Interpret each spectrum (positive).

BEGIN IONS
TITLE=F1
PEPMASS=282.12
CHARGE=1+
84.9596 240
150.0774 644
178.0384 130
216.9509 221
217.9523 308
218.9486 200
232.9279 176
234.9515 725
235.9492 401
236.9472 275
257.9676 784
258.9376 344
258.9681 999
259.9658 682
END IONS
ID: Reads as inorganic or metal-containing ion. RT 317 s.

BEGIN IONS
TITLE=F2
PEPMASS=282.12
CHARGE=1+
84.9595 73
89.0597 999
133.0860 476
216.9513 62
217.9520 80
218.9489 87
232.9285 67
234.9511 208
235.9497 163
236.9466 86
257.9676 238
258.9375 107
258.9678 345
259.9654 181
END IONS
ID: Reads as inorganic or metal-containing ion. A better scan would help confirm this. RT 328 s.

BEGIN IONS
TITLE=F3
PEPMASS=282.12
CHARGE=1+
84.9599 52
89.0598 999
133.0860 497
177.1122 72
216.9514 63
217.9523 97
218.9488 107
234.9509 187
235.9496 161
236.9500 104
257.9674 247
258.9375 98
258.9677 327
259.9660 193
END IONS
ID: Reads as inorganic or metal-containing ion. A better scan would help confirm this. RT 329 s.

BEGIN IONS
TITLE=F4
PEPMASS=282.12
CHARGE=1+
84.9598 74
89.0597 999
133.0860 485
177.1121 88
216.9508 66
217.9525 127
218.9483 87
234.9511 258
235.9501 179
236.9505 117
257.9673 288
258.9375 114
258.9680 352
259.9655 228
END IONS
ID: Reads as inorganic or metal-containing ion. A better scan would help confirm this. RT 329 s.

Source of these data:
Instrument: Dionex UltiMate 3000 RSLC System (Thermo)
Sample: run type: blank
Dataset: MetaboLights MTBLS276 - GNPS "Diversity in DNA: Identification of methylated deoxyadenosines in higher eukaryotes"
